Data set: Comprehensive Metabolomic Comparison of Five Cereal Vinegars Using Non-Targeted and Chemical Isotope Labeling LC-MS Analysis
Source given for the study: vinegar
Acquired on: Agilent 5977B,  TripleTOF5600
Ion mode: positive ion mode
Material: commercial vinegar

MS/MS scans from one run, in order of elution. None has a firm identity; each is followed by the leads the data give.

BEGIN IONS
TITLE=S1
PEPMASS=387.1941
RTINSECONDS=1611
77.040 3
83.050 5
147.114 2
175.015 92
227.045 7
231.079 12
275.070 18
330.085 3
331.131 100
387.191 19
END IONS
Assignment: Ion formula probably C21H27N2O5+. (p = 0.75).
Fragment ions: m/z 387.191 precursor; m/z 331.131 C17H19N2O5+ loss of C4H8; m/z 227.045 C12H7N2O3+ loss of C9H20O2; m/z 83.050 C5H7O+

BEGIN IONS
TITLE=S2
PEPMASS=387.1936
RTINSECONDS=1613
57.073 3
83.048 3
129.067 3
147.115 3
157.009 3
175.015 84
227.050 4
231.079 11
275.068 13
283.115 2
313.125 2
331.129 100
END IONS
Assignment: Ion formula probably C21H27N2O5+. (p = 0.75).
Fragment ions: m/z 331.129 C17H19N2O5+ loss of C4H8; m/z 275.068 C13H11N2O5+ loss of C8H16

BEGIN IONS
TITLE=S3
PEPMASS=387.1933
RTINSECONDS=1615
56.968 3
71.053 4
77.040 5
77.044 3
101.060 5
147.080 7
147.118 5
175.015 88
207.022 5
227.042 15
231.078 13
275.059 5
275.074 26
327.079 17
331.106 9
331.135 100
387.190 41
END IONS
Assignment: Ion formula probably C21H27N2O5+. A better scan would help confirm this. Some main peaks are unassigned, so the spectrum may be mixed.

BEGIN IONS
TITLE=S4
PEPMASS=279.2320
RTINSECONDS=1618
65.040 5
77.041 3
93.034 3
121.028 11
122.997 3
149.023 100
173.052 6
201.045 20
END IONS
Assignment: Ion formula probably C18H31O2+. The call may need more than this one scan. Some main peaks are unassigned, so the spectrum may be mixed.

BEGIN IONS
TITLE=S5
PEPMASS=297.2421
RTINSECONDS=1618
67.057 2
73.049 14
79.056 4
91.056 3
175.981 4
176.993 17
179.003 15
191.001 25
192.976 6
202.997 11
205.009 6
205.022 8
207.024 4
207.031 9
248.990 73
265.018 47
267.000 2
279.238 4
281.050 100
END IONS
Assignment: Reads as siloxane background ion. (p = 0.95)

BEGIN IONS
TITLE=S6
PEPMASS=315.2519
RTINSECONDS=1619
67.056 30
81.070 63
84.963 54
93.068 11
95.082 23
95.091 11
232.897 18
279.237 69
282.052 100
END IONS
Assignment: Ion formula probably C18H35O4+.

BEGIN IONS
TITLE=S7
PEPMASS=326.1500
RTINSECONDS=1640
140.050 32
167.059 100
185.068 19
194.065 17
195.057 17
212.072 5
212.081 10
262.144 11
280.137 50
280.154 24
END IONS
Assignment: Likely formula C18H19N3O3 ([M+H]+, ion C18H20N3O3+). A better scan would help confirm this. (p = 0.91).
Fragment ions: m/z 212.081 C12H10N3O+ loss of C6H10O2; m/z 212.072 C13H10NO2+ loss of C5H10N2O; m/z 167.059 C11H7N2+ loss of C7H13NO3; m/z 140.050 C10H6N+ loss of C8H14N2O3

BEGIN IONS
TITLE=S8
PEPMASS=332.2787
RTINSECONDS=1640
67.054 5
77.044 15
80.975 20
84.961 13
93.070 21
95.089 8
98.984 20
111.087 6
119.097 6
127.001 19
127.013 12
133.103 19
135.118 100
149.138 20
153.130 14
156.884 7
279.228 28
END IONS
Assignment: Ion formula probably C18H38NO4+. A better scan would help confirm this.

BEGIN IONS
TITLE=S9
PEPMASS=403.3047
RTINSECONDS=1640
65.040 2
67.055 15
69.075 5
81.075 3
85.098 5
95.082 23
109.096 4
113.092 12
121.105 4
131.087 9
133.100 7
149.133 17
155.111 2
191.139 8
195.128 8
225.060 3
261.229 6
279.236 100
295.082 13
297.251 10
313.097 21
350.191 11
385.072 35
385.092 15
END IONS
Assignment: By mass alone: 149.133 C11H17+, 131.087 C10H11+, 67.055 C5H7+.

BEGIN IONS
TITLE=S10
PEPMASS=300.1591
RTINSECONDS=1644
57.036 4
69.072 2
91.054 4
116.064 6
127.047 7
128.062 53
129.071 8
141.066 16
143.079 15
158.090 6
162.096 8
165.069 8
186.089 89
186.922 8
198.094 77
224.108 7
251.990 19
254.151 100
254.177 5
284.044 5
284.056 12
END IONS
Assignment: Ion formula probably C18H22NO3+. A better scan would help confirm this. Some main peaks are unassigned, so the spectrum may be mixed.

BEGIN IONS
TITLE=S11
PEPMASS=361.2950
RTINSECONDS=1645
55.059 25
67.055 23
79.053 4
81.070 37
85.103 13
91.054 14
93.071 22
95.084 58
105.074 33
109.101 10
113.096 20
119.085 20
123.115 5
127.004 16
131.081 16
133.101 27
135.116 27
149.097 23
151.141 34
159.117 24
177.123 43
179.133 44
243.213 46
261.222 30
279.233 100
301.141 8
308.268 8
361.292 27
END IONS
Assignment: Ion formula probably C20H41O5+. A better scan would help confirm this.

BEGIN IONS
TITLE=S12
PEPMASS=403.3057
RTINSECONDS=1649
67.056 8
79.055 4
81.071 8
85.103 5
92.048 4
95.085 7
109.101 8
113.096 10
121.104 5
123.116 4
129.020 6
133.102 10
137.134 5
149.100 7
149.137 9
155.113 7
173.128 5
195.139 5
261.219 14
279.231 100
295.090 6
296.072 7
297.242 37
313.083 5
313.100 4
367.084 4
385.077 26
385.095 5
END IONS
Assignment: Ion formula probably C22H43O6+. Some main peaks are unassigned, so the spectrum may be mixed.

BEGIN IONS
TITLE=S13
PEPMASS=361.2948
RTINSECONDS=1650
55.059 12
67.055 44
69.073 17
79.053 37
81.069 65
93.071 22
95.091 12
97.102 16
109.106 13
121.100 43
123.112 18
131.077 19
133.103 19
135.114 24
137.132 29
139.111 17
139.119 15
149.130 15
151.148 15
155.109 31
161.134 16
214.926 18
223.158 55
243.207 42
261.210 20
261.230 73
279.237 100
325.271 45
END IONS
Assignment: Ion formula probably C20H41O5+. A better scan would help confirm this. Some main peaks are unassigned, so the spectrum may be mixed.

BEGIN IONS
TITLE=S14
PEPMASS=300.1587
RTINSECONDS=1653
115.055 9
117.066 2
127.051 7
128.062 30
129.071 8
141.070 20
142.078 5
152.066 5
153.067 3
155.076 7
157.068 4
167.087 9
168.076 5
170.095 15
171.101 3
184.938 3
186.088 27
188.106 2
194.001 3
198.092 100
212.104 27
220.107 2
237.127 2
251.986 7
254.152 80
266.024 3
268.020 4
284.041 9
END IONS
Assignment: Likely formula C18H21NO3 ([M+H]+, ion C18H22NO3+). Likely class: Carboxylic acids and derivatives. A better scan would help confirm this. (p = 0.89).
Fragment ions: m/z 198.092 C13H12NO+ loss of C5H10O2; m/z 141.070 C11H9+ loss of C7H13NO3; m/z 129.071 C10H9+ loss of C8H13NO3; m/z 128.062 C10H8+•; m/z 115.055 C9H7+ loss of C9H15NO3

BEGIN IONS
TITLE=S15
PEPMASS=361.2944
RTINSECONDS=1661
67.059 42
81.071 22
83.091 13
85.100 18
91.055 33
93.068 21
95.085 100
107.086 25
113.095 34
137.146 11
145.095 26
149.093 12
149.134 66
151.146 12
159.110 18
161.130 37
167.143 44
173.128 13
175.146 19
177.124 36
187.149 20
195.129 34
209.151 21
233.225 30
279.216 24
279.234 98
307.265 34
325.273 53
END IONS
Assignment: Ion formula probably C20H41O5+. A better scan would help confirm this.

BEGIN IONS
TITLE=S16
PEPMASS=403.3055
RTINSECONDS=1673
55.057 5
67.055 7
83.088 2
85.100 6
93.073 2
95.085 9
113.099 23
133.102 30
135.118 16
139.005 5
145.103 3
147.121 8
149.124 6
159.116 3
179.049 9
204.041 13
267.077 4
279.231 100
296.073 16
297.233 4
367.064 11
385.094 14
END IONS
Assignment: Ion formula probably C22H43O6+.

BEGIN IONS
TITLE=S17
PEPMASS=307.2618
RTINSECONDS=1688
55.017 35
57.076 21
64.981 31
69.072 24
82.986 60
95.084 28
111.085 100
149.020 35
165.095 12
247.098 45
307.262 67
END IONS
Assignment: The ion is C20H35O2+. A better scan would help confirm this.

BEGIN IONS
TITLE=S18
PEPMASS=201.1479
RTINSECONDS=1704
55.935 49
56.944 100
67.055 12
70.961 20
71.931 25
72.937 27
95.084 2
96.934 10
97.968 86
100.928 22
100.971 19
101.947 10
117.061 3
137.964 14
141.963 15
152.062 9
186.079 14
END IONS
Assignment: Reads as inorganic or metal-containing ion. (p = 0.80)

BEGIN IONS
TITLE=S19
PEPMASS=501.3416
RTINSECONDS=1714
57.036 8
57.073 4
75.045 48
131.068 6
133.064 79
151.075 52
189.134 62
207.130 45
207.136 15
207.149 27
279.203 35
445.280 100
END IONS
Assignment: Neutral losses: C4H8 to 445.280. By mass alone: 75.045 C3H7O2+.
